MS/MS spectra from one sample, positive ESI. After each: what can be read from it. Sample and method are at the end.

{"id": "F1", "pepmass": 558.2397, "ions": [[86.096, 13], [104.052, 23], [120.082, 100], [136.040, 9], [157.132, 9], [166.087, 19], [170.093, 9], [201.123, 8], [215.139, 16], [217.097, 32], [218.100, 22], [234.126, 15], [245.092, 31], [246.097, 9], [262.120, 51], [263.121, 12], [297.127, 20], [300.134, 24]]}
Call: [M+H]+ of C27H35N5O6S; probably CSCCC(NC(=O)C(CC(N)=O)NC(=O)C(N)Cc1ccccc1)C(=O)NC(Cc1ccccc1)C(=O)O or a near isomer. Likely class: Polypeptides. Estimated probability 0.73. Eluted at 248 s.
Fragment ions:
- 234.126 C14H18O3+•
- 218.100 C13H16NS+
- 217.097 C12H13N2O2+
- 215.139 C10H19N2O3+
- 201.123 C9H17N2O3+
- 170.093 C7H12N3O2+
- 166.087 C9H12NO2+
- 136.040 C7H6NO2+
- 120.082 C8H10N+
- 104.052 C4H10NS+
- 86.096 C5H12N+
Structure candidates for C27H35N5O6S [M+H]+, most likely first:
- CSCCC(NC(=O)C(CC(N)=O)NC(=O)C(N)Cc1ccccc1)C(=O)NC(Cc1ccccc1)C(=O)O (73%)
- none of these (27%)

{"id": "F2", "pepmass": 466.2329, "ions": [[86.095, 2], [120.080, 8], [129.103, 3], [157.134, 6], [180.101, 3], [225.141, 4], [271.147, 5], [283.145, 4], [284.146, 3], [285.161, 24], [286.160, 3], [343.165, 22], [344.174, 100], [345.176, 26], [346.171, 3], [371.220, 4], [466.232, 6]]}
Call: Tentative composition C26H32N3O5+. Possibly formed in the source. Estimated probability 0.72. Eluted at 251 s.
Fragment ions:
- 466.232 precursor
- 344.174 C19H24N2O4+•
- 343.165 C19H23N2O4+
- 285.161 C17H21N2O2+
- 283.145 C17H19N2O2+
- 157.134 C8H17N2O+
- 120.080 C8H10N+

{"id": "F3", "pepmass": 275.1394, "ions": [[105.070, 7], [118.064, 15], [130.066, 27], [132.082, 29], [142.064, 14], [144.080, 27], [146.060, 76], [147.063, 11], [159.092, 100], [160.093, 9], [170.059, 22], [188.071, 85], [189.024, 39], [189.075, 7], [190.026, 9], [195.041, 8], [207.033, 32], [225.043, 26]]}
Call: C15H19N2O3+; most likely C15H18N2O3 as [M+H]+. No structure assigned. Likely class: Carboxylic acids and derivatives. This scan alone may not settle the call. Estimated probability 0.91. Eluted at 264 s.
Fragment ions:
- 188.071 C11H10NO2+ loss of C4H9NO
- 170.059 C11H8NO+
- 159.092 C10H11N2+
- 146.060 C9H8NO+
- 144.080 C10H10N+
- 105.070 C8H9+
Structure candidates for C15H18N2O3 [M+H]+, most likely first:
- C4:0 N-Acyl Tryptophan, CCCC(=O)NC(Cc1c[nH]c2ccccc12)C(=O)O (in silico) (12%)
- 3-(1H-indol-3-yl)-2-(2-methylpropanamido)propanoic acid, CC(C)C(=O)NC(Cc1c[nH]c2ccccc12)C(=O)O (10%)
- none of these (78%)

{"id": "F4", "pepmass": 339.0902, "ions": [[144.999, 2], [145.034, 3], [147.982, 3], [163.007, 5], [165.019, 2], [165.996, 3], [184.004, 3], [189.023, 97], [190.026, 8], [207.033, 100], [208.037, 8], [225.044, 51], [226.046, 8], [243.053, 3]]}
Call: Reads as siloxane background ion. Estimated probability 0.95. Eluted at 264 s.

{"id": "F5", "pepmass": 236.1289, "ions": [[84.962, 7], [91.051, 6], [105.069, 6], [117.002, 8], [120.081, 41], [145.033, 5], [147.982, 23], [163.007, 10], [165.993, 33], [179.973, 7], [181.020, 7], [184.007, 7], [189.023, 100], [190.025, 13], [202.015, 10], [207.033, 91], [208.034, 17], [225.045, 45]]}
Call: Likely calcium adduct ion: CaC8H21N4Na+. Estimated probability 0.82. Eluted at 264 s.

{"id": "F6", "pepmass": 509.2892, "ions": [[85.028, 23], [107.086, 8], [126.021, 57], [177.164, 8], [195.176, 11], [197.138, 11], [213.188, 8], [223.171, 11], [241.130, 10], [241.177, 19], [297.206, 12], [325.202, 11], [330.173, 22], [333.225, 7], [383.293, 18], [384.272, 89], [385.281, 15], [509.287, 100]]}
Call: C23H45N2O8S+; most likely C23H44N2O8S as [M+H]+. No structure assigned. This scan alone may not settle the call. Estimated probability 0.86. Eluted at 268 s.
Fragment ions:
- 509.287 precursor
- 383.293 C21H39N2O4+
- 333.225 C21H33OS+
- 330.173 C16H28NO4S+
- 325.202 C18H29O5+
- 297.206 C17H29O4+
- 177.164 C13H21+
- 107.086 C8H11+
- 85.028 C4H5O2+
Structure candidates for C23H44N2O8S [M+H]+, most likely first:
- C[N+](C)(C)CC(CC(=O)[O-])OC(=O)CCCCCCCCCCCCC(=O)NCCS(=O)(=O)O (in silico) (18%)
- none of these (82%)

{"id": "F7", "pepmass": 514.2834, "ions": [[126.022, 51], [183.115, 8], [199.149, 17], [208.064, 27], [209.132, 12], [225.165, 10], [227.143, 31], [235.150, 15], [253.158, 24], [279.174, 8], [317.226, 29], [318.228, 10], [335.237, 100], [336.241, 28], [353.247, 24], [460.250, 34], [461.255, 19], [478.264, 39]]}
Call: Tentatively 7-oxo-taurodeoxycholate, CC(CCC(=O)NCCS(=O)(=O)O)C1CCC2C3C(=O)CC4CC(O)CCC4(C)C3CC(O)C12C (C26H43NO7S, [M+H]+). Likely class: Steroids and steroid derivatives. Estimated probability 0.52. Eluted at 288 s.
Fragment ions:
- 478.264 C26H40NO5S+ loss of 2 H2O
- 460.250 C23H40O7S+•
- 353.247 C24H33O2+
- 335.237 C24H31O+
- 317.226 C24H29+
- 279.174 C20H23O+
- 253.158 C18H21O+
- 227.143 C16H19O+
- 209.132 C16H17+
- 208.064 C7H14NO4S+
- 199.149 C15H19+
- 126.022 C2H8NO3S+
Structure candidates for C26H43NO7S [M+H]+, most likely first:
- 7-oxo-taurodeoxycholate, CC(CCC(=O)NCCS(=O)(=O)O)C1CCC2C3C(=O)CC4CC(O)CCC4(C)C3CC(O)C12C (52%)
- none of these (48%)

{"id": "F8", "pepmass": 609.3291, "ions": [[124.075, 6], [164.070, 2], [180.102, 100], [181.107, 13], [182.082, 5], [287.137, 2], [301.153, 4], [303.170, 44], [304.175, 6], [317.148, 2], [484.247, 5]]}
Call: C33H45N4O7+; most likely C33H44N4O7 as [M+H]+. No structure assigned. Likely class: Tetrapyrroles and derivatives. Estimated probability 0.87. Eluted at 290 s.
Fragment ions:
- 303.170 C17H23N2O3+
- 182.082 C9H12NO3+
- 180.102 C10H14NO2+
Structure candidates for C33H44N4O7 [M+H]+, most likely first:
- CCC1=C(C)C(Cc2[nH]c(Cc3[nH]c(CC4NC(=O)C(C)=C4CCO)c(C)c3CCC(=O)O)c(CCC(=O)O)c2C)NC1=O (30%)
- CC=C1C(=O)NC(Cc2[nH]c(Cc3[nH]c(=CC4NC(=O)C(C)C4CC)c(=CO)c3CCC(=O)O)c(CCC(=O)O)c2C)C1C (4%)
- CCC1C(=O)NC(Cc2[nH]c(Cc3[nH]c(C=C4NC(=O)C(C)C4CC)c(C)c3CCC(=O)O)c(CCC(=O)O)c2C)C1=CO (4%)
- none of these (62%)

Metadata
Source: Acinonyx jubatus
MS platform: maXis
Material: feces
Treatment: diet change to new meat diet
Method: C18 positive ESI maXis
Time: Pre-transition
Health: healthy
Study: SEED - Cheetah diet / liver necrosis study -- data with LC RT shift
